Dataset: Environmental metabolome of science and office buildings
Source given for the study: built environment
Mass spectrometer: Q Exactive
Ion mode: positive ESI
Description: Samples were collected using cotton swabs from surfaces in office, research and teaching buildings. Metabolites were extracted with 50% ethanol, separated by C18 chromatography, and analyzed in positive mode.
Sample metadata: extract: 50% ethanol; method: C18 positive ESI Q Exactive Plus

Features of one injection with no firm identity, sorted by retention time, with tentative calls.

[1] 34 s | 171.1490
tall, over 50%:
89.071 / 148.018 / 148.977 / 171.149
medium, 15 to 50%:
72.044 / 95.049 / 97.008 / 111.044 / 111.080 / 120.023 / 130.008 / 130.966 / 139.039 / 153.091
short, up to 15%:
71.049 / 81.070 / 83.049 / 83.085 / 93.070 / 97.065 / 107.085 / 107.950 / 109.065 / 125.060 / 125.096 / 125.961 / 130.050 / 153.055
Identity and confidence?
Best ion formula, uncertain: C9H19N2O+. This scan alone may not settle the call. Some main peaks are unassigned, so the spectrum may be mixed.

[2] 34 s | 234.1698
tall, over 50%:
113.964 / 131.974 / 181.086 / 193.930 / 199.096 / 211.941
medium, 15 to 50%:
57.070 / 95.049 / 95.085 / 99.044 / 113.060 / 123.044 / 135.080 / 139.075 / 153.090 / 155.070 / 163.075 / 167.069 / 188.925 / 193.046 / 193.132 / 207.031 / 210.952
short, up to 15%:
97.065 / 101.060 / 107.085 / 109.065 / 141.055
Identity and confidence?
Best ion formula, uncertain: C11H24NO4+. Some main peaks are unassigned, so the spectrum may be mixed.

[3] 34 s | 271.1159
tall, over 50%:
271.116 [C11H20NaO6+ (precursor)]
short, up to 15%:
69.034 [C4H5O+] / 69.070 [C5H9+] / 81.070 [C6H9+] / 83.085 [C6H11+] / 85.028 [C4H5O2+] / 95.085 [C7H11+] / 97.065 [C6H9O+] / 97.101 [C7H13+] / 99.044 [C5H7O2+] / 100.112 / 103.039 [C4H7O3+] / 109.029 [C6H5O2+] / 109.101 [C8H13+] / 125.060 [C7H9O2+] / 137.096 [C9H13O+] / 201.021 / 201.043 / 213.022 / 217.195 / 227.175 / 229.016 / 231.031 / 239.089 [C10H16NaO5+ (CH4O lost)] / 247.026 / 249.042 / 253.033 / 253.105 [C11H18NaO5+ (H2O lost)]
Annotation?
Best ion formula, uncertain: C11H20NaO6+. Confidence 0.58.

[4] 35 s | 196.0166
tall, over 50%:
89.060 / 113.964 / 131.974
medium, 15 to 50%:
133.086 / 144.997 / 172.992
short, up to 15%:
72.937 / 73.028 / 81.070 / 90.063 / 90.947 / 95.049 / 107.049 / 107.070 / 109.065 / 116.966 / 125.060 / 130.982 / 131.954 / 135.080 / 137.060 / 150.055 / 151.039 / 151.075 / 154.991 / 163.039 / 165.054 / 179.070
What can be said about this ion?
Likely metal adduct ion. Confidence 0.68.

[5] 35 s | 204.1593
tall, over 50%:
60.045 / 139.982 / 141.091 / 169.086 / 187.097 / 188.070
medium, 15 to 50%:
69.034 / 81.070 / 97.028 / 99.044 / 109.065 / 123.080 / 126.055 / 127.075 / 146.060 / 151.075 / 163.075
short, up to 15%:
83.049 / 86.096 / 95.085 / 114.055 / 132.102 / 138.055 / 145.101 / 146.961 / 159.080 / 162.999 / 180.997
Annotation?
Best ion formula, uncertain: C10H22NO3+. Another ion of the same compound would help confirm this. Some main peaks are unassigned, so the spectrum may be mixed.

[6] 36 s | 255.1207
tall, over 50%:
255.120 [C11H20NaO5+ (precursor)]
short, up to 15%:
57.070 [C4H9+] / 69.070 [C5H9+] / 71.049 [C4H7O+] / 81.070 [C6H9+] / 83.085 [C6H11+] / 87.044 [C4H7O2+] / 89.060 [C4H9O2+] / 93.070 [C7H9+] / 95.085 [C7H11+] / 97.065 [C6H9O+] / 97.101 [C7H13+] / 99.044 [C5H7O2+] / 107.085 [C8H11+] / 109.065 [C7H9O+] / 109.101 [C8H13+] / 121.101 [C9H13+] / 125.096 [C8H13O+] / 133.085 [C6H13O3+] / 135.117 [C10H15+] / 165.089 [C8H14NaO2+ (C3H6O3 lost)] / 167.070 [C9H11O3+ (C2H9NaO2 lost)] / 195.101 [C11H15O3+ (H5NaO2 lost)] / 215.058 / 219.101 / 237.075 / 237.111 / 239.148
What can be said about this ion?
Best ion formula, uncertain: C11H20NaO5+. This scan alone may not settle the call. Confidence 0.67.

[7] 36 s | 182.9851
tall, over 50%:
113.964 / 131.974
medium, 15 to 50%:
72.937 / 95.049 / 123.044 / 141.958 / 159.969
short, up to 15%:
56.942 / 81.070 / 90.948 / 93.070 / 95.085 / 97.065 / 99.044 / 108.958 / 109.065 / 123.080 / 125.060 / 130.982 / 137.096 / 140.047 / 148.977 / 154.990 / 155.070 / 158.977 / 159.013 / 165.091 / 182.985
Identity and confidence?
Reads as iron adduct ion (FeC5H7N2O2+). This scan alone may not settle the call. Confidence 0.86.

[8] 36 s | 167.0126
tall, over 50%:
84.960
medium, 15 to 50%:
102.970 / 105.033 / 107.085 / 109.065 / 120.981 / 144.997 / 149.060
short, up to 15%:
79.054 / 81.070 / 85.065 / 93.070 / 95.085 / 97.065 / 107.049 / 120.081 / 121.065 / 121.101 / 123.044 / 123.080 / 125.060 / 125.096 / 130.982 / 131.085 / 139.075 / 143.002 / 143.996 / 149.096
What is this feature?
Likely inorganic or metal-containing ion. This scan alone may not settle the call. Confidence 0.78.
